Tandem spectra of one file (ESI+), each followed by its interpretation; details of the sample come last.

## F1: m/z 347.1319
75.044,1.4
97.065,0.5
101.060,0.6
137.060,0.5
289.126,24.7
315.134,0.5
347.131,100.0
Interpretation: C13H24NaO9+; most likely C13H24O9 as [M+Na]+. No structure assigned. Another ion of the same compound would help confirm this. Confidence 0.78. Eluted at 3.9 min.
Assigned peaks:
  347.131 precursor
  289.126 C11H22NaO7+ (loss of C2H2O2)
  75.044 C3H7O2+

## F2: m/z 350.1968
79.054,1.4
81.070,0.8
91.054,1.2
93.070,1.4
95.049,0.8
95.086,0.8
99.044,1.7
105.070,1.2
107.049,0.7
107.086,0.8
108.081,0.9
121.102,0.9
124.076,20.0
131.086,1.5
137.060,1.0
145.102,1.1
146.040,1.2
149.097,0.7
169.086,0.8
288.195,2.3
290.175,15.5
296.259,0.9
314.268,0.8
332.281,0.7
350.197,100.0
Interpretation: Tentative composition C19H28NO5+. Confidence 0.86. Eluted at 3.9 min.
Assigned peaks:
  350.197 precursor
  290.175 C17H24NO3+ (loss of C2H4O2)
  145.102 C11H13+
  137.060 C8H9O2+
  131.086 C10H11+
  124.076 C7H10NO+
  121.102 C9H13+
  108.081 C7H10N+
  105.070 C8H9+
  99.044 C5H7O2+
  95.086 C7H11+
  93.070 C7H9+
  91.054 C7H7+
  79.054 C6H7+

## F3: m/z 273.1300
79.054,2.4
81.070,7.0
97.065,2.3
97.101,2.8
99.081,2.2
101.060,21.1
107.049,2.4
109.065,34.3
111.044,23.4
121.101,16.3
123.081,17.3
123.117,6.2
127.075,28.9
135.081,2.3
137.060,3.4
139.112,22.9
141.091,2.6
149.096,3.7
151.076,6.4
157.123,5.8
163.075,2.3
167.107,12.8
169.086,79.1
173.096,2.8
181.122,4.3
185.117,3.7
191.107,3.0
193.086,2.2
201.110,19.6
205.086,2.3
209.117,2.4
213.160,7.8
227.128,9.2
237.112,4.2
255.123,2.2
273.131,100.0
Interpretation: Tentative composition C11H22NaO6+. A better scan would help confirm this. Confidence 0.76. Eluted at 3.9 min.
Assigned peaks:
  273.131 precursor
  201.110 C8H18NaO4+ (loss of C3H4O2)
  185.117 C10H17O3+ (loss of CH5NaO3)
  181.122 C11H17O2+ (loss of H5NaO4)
  169.086 C9H13O3+
  167.107 C10H15O2+
  157.123 C9H17O2+
  151.076 C9H11O2+
  149.096 C10H13O+
  139.112 C9H15O+
  137.060 C8H9O2+
  127.075 C7H11O2+
  123.117 C9H15+
  123.081 C8H11O+
  121.101 C9H13+
  111.044 C6H7O2+
  109.065 C7H9O+
  101.060 C5H9O2+
  81.070 C6H9+

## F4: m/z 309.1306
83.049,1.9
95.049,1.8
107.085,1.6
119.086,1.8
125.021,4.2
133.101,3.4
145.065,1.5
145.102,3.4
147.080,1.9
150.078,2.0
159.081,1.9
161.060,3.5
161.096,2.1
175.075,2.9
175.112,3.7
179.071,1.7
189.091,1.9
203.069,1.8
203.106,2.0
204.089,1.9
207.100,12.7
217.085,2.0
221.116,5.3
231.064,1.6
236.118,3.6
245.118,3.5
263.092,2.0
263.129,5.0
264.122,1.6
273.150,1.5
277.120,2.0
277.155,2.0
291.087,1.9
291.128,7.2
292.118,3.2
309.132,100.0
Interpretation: Tentative composition C12H17N6O4+. A better scan would help confirm this. Confidence 0.75. Eluted at 4.0 min.
Assigned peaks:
  309.132 precursor
  231.064 C11H9N3O3+•
  221.116 C9H13N6O+ (loss of C3H4O3)
  217.085 C11H11N3O2+•
  207.100 C8H11N6O+
  204.089 C9H10N5O+
  203.106 C11H13N3O+•
  203.069 C10H9N3O2+•
  150.078 C6H8N5+
  107.085 C8H11+
  95.049 C6H7O+
  83.049 C5H7O+

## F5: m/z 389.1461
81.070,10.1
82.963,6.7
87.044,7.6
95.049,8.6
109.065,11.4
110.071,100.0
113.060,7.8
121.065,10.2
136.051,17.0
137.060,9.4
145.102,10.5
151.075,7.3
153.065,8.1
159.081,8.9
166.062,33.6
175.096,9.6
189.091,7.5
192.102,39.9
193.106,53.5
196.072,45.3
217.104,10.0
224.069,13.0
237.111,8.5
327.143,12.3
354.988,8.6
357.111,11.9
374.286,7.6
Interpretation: C18H21N4O6+; most likely C18H20N4O6 as [M+H]+. No structure assigned. A better scan would help confirm this. Confidence 0.75. Eluted at 4.0 min.
Assigned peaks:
  196.072 C8H10N3O3+
  192.102 C11H14NO2+
  189.091 C12H13O2+
  175.096 C8H15O4+
  166.062 C7H8N3O2+
  159.081 C11H11O+
  153.065 C7H9N2O2+
  151.075 C9H11O2+
  145.102 C11H13+
  137.060 C8H9O2+
  136.051 C6H6N3O+
  121.065 C8H9O+
  113.060 C6H9O2+
  110.071 C5H8N3+
  109.065 C7H9O+
  95.049 C6H7O+
  87.044 C4H7O2+
  81.070 C6H9+

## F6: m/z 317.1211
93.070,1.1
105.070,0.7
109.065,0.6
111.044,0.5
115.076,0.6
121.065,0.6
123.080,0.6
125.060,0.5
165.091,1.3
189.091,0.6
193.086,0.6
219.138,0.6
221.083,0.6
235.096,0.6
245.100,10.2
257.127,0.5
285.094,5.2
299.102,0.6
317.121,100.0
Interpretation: Tentative composition C12H22NaO8+. A better scan would help confirm this. Confidence 0.70. Eluted at 4.0 min.
Assigned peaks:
  317.121 precursor
  285.094 C11H18NaO7+ (loss of CH4O)
  245.100 C9H18NaO6+ (loss of C3H4O2)
  193.086 C11H13O3+
  165.091 C10H13O2+
  125.060 C7H9O2+
  123.080 C8H11O+
  121.065 C8H9O+
  115.076 C6H11O2+
  111.044 C6H7O2+
  109.065 C7H9O+
  105.070 C8H9+
  93.070 C7H9+

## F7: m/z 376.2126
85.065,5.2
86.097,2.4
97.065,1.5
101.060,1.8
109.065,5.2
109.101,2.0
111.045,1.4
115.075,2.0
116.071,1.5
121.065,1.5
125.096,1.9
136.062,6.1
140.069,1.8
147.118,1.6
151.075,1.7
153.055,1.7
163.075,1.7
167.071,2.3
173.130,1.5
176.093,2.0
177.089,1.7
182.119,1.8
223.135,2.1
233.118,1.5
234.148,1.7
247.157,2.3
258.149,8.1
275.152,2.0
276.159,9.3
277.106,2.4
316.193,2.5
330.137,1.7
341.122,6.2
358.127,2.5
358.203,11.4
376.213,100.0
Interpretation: Tentative composition C21H30NO5+. Confidence 0.87. Eluted at 4.0 min.
Assigned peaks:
  376.213 precursor
  276.159 C16H22NO3+
  275.152 C16H21NO3+•
  258.149 C16H20NO2+
  247.157 C15H21NO2+•
  233.118 C14H17O3+
  176.093 C7H14NO4+
  167.071 C9H11O3+
  163.075 C10H11O2+
  153.055 C8H9O3+
  151.075 C9H11O2+
  125.096 C8H13O+
  121.065 C8H9O+
  116.071 C5H10NO2+
  115.075 C6H11O2+
  111.045 C6H7O2+
  109.101 C8H13+
  109.065 C7H9O+
  101.060 C5H9O2+
  97.065 C6H9O+
  86.097 C5H12N+
  85.065 C5H9O+

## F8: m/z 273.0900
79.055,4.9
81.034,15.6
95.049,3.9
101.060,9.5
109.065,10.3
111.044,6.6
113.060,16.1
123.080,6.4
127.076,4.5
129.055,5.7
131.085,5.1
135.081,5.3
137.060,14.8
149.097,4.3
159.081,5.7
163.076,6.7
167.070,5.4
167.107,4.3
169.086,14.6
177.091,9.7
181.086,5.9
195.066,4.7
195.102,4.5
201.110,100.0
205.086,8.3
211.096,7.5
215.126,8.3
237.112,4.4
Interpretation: By mass alone: 137.060 C8H9O2+, 135.081 C9H11O+, 131.085 C10H11+, 129.055 C6H9O3+, 123.080 C8H11O+, 113.060 C6H9O2+, 111.044 C6H7O2+, 109.065 C7H9O+, 101.060 C5H9O2+, 81.034 C5H5O+. Eluted at 4.0 min.

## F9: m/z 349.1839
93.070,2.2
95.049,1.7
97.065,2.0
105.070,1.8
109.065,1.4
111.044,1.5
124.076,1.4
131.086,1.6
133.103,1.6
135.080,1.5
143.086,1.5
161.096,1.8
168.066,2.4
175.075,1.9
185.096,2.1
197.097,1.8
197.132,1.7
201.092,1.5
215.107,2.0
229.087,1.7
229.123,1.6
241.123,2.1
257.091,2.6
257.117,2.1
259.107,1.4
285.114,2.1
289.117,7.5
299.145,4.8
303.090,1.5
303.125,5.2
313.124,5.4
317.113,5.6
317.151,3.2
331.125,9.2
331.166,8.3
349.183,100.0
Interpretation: By mass alone: 168.066 C8H10NO3+, 143.086 C11H11+, 135.080 C9H11O+, 131.086 C10H11+, 124.076 C7H10NO+, 111.044 C6H7O2+, 109.065 C7H9O+, 105.070 C8H9+, 97.065 C6H9O+, 95.049 C6H7O+, 93.070 C7H9+. Eluted at 4.0 min.

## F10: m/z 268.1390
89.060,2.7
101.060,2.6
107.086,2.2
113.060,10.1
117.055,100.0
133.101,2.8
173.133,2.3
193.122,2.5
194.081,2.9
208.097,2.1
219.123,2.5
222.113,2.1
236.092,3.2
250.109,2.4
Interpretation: C10H22NO7+; most likely C10H18O7 as [M+NH4]+. No structure assigned. Confidence 0.89. Eluted at 4.0 min.
Assigned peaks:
  117.055 C5H9O3+
  113.060 C6H9O2+

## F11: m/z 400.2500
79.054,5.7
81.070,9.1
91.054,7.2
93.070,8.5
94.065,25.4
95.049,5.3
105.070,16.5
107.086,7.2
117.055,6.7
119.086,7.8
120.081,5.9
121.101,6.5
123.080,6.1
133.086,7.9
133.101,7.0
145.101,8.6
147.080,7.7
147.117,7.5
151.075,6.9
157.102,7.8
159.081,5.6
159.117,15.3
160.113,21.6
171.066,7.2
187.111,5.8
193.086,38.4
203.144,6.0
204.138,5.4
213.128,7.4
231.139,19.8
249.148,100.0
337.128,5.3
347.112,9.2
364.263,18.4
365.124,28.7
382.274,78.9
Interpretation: Tentative composition C24H34NO4+. Confidence 0.58. Eluted at 4.1 min.
Candidates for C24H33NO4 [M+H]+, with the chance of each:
  41% Spiramine A, C=C1C2CCC3(C4CC5C6(C)CCCC5(C(O4)N4CCOC46)C3C2)C1OC(C)=O
  59% not listed
Assigned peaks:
  249.148 C15H21O3+
  231.139 C15H19O2+
  213.128 C15H17O+
  204.138 C13H18NO+
  203.144 C14H19O+
  193.086 C11H13O3+
  187.111 C13H15O+
  171.066 C8H11O4+
  160.113 C11H14N+
  159.117 C12H15+
  159.081 C11H11O+
  157.102 C12H13+
  151.075 C9H11O2+
  147.117 C11H15+
  147.080 C10H11O+
  145.101 C11H13+
  133.101 C10H13+
  123.080 C8H11O+
  121.101 C9H13+
  120.081 C8H10N+
  119.086 C9H11+
  117.055 C5H9O3+
  107.086 C8H11+
  105.070 C8H9+
  95.049 C6H7O+
  94.065 C6H8N+
  93.070 C7H9+
  91.054 C7H7+
  81.070 C6H9+
  79.054 C6H7+

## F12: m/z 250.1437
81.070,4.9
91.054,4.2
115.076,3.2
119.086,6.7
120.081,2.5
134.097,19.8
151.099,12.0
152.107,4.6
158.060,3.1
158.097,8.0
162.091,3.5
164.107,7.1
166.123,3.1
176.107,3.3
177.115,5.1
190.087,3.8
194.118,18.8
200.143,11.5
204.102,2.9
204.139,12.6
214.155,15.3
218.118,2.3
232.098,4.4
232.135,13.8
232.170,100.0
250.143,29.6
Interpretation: Composition C14H20NO3+; not identified further. Eluted at 4.1 min.

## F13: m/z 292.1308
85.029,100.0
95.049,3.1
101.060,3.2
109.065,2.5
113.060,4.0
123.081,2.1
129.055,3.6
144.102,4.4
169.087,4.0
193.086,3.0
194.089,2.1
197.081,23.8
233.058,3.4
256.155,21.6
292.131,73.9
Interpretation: Mass differences fit HCl to 256.155. By mass alone: 85.029 C4H5O2+. Ranked ion formulas (unconfirmed): C12H23NO5P+ (score 0.35, explains 84%). Eluted at 4.2 min.

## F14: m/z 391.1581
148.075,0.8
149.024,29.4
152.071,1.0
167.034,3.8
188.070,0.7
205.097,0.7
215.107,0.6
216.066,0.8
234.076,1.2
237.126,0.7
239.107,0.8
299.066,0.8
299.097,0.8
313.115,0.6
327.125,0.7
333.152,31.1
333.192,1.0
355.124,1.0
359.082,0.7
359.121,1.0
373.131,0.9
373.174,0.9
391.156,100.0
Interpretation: C15H28NaO10+; most likely C15H28O10 as [M+Na]+. No structure assigned. A better scan would help confirm this. Confidence 0.70. Eluted at 4.2 min.
Candidates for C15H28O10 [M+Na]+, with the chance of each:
  28% COC(=O)COCCOCCOCCOCCOCCOCC(=O)O
  72% not listed
Assigned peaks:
  391.156 precursor
  333.152 C13H26NaO8+ (loss of C2H2O2)
  167.034 C8H7O4+
  149.024 C8H5O3+

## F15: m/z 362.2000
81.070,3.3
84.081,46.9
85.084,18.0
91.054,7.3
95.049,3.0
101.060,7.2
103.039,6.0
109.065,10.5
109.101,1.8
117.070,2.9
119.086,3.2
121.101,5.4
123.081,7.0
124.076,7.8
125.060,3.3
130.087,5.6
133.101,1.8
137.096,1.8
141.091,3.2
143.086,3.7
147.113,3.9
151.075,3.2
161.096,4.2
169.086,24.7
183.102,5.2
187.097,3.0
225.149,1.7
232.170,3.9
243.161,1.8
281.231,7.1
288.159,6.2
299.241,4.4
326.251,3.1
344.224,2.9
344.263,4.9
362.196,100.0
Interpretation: By mass alone: 147.113 C6H15N2O2+, 143.086 C11H11+, 141.091 C8H13O2+, 130.087 C6H12NO2+, 125.060 C7H9O2+, 124.076 C7H10NO+, 123.081 C8H11O+, 121.101 C9H13+, 119.086 C9H11+, 117.070 C9H9+, 109.065 C7H9O+, 103.039 C4H7O3+, 101.060 C5H9O2+, 95.049 C6H7O+, 91.054 C7H7+, 84.081 C5H10N+, 81.070 C6H9+. Eluted at 4.3 min.

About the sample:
Species: Pseudo-nitzschia delicatissima
Acquired on: Q-Exactive
Preparation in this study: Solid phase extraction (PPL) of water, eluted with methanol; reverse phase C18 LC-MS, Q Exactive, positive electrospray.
Material: culture dissolved organic matter
Extract: unfiltered
Project: Pseudonitzschia Metabolomes
MassIVE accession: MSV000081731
